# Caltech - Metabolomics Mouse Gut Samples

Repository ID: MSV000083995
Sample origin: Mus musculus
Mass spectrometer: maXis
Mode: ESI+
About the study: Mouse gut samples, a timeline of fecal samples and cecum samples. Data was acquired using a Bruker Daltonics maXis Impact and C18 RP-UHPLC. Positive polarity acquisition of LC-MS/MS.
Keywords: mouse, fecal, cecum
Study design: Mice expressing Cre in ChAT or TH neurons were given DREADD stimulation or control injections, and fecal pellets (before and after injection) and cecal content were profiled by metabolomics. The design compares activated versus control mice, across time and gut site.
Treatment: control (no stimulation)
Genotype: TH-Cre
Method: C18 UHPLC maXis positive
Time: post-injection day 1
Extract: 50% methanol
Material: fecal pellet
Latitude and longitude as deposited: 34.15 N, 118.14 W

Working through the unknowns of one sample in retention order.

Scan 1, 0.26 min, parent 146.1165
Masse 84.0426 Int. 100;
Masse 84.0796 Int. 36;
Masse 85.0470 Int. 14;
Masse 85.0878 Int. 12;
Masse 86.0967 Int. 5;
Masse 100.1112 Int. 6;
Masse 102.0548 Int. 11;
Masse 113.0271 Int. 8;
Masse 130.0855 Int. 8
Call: Composition C7H16NO2+; not identified further. Some main peaks are unassigned, so the spectrum may be mixed.

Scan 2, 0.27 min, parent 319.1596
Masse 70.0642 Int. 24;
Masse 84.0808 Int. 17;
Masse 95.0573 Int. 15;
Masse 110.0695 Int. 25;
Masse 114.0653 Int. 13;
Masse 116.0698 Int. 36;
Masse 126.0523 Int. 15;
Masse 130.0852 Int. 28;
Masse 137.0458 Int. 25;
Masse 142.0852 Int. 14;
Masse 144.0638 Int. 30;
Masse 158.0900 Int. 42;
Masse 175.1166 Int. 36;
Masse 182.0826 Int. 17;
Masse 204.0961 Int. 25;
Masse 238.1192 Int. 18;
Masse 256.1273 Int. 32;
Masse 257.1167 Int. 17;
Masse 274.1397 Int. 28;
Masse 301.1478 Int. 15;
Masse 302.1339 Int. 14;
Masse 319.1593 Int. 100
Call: Losses from the precursor: H2O to 301.1478. Fragments with one fitting formula: 144.0638 C6H10NO3+, 116.0698 C5H10NO2+, 84.0808 C5H10N+, 70.0642 C4H8N+. Possible markers: 84.0808 (lysine or pipecolate immonium), 70.0642 (proline immonium).

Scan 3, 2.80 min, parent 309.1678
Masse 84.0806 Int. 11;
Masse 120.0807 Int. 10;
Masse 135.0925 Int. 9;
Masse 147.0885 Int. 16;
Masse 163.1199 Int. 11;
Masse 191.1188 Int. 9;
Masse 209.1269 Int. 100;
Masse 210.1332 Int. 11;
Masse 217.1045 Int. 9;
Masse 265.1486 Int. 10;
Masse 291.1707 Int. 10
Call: Fragments with one fitting formula: 120.0807 C8H10N+, 84.0806 C5H10N+.

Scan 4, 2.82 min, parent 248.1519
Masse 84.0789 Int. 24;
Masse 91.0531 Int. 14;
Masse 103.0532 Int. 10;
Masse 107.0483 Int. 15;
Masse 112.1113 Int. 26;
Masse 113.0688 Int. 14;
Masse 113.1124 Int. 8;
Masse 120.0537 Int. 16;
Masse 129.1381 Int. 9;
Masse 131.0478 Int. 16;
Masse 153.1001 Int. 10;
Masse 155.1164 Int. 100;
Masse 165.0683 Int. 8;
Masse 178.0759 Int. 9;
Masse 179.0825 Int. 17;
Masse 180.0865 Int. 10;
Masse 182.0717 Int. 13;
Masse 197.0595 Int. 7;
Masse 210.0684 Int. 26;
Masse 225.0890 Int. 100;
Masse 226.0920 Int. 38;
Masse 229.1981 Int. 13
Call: Fragments with one fitting formula: 129.1381 C7H17N2+, 112.1113 C7H14N+.

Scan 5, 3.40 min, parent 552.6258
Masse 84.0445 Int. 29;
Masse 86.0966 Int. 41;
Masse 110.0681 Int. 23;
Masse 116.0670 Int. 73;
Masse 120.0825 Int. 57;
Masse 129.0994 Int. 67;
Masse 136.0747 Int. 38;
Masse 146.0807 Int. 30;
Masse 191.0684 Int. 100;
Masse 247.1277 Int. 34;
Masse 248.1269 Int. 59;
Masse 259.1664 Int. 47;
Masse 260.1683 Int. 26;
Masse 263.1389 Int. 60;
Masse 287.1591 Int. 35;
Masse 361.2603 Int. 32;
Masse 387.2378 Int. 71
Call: Fragments with one fitting formula: 146.0807 C6H12NO3+, 86.0966 C5H12N+, 84.0445 C4H6NO+. Possible markers: 86.0966 (leucine or isoleucine immonium), 84.0445 (glutamate or glutamine fragment).

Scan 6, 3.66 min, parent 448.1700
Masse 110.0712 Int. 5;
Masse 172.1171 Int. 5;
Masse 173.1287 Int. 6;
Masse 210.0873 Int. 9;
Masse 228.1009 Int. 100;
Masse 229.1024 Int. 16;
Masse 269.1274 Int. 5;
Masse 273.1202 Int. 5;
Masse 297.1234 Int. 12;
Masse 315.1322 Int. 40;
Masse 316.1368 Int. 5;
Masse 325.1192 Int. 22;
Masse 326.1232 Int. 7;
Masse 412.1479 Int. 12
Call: Tentative formulas, best first: C17H32NNaO9P+, score 0.10. Losses from the precursor: 2 H2O to 412.1479.

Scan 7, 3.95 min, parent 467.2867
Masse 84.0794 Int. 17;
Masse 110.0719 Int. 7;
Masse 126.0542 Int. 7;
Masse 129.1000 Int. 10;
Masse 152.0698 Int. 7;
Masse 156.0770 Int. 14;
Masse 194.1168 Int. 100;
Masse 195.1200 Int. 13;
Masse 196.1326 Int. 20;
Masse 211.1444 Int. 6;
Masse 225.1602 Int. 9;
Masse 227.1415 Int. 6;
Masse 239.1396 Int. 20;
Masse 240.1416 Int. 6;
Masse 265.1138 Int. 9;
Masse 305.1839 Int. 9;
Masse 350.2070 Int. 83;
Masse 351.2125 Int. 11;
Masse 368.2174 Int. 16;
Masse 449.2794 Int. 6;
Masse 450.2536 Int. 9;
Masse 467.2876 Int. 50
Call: Fragments with one fitting formula: 152.0698 C8H10NO2+, 84.0794 C5H10N+. Possible markers: 84.0794 (lysine or pipecolate immonium).

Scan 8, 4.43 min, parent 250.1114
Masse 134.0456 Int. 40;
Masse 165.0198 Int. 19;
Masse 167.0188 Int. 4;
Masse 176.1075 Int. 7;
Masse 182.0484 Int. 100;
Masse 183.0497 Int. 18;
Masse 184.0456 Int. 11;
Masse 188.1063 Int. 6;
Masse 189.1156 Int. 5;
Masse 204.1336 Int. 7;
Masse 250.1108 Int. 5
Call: [M+H]+ of C11H15N5S; best candidate, uncertain: N-(3-methylbut-2-enyl)-2-methylsulfanyl-7H-purin-6-amine, CSc1nc(NCC=C(C)C)c2[nH]cnc2n1. A better scan would help confirm this. Confidence 0.53.
Peak assignments: 134.0456 = C5H4N5+; 182.0484 = C6H8N5S+; 250.1108 = precursor
Possible structures for C11H15N5S [M+H]+ (probability): N-(3-methylbut-2-enyl)-2-methylsulfanyl-7H-purin-6-amine, CSc1nc(NCC=C(C)C)c2[nH]cnc2n1 (0.53); something else (0.47)

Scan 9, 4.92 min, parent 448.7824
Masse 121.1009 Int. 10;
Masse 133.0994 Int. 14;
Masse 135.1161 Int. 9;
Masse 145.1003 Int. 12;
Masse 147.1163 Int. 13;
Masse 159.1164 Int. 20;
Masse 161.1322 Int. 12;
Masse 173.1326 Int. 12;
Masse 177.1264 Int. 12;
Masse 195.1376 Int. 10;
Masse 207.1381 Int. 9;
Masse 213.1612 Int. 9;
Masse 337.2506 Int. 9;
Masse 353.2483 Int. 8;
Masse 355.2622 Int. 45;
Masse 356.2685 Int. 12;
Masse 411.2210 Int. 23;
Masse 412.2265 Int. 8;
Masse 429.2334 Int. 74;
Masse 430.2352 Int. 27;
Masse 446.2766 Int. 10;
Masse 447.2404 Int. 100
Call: Fragments with one fitting formula: 161.1322 C12H17+, 159.1164 C12H15+, 147.1163 C11H15+, 145.1003 C11H13+, 135.1161 C10H15+, 121.1009 C9H13+.

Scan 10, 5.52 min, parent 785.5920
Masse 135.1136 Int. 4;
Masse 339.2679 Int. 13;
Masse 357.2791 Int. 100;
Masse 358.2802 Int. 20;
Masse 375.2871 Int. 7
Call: Composition C48H81O8+; not identified further. A better scan would help confirm this.

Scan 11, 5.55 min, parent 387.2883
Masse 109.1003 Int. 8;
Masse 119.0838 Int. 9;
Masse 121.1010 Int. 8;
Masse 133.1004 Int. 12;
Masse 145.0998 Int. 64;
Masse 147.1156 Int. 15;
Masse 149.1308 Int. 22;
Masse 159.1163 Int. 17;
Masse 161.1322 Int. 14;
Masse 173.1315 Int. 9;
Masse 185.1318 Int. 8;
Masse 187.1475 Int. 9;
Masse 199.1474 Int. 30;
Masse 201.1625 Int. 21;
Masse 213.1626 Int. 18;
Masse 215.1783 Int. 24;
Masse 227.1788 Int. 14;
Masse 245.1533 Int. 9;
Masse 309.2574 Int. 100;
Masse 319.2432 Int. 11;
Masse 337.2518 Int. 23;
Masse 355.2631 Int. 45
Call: [M+H-H2O]+ of C25H40O4; a weak lead is methyl (3alpha)-3-hydroxy-12-oxocholan-24-oate, COC(=O)CCC(C)C1CCC2C3CCC4CC(O)CCC4(C)C3CC(=O)C12C or something close to it. Class: Steroids and steroid derivatives. Confidence 0.67.
Peak assignments: 109.1003 = C8H13+; 119.0838 = C9H11+; 121.1010 = C9H13+; 133.1004 = C10H13+; 145.0998 = C11H13+; 147.1156 = C11H15+; 149.1308 = C11H17+; 159.1163 = C12H15+; 161.1322 = C12H17+; 173.1315 = C13H17+; 185.1318 = C14H17+; 187.1475 = C14H19+; 199.1474 = C15H19+; 201.1625 = C15H21+; 213.1626 = C16H21+; 215.1783 = C16H23+; 227.1788 = C17H23+; 245.1533 = C16H21O2+; 309.2574 = C23H33+; 337.2518 = C24H33O+
Possible structures (probability): methyl (3alpha)-3-hydroxy-12-oxocholan-24-oate, COC(=O)CCC(C)C1CCC2C3CCC4CC(O)CCC4(C)C3CC(=O)C12C as [M+H-H2O]+ (0.31); COC1CCC2(C)C(CCC3C2CC(=O)C2(C)C(C(C)CCC(=O)O)CCC32)C1 as [M+H-H2O]+ (0.09); COC(=O)CCCC1CCC2C3CCC4CCC(C)=CC4(C)C3CC(=O)C12C as [M+H]+ (0.04); COC(=O)CCC(C)C1CCC2C3CCC4CC=CCC4(C)C3CC(=O)C12C as [M+H]+ (in silico) (0.03); something else (0.53)
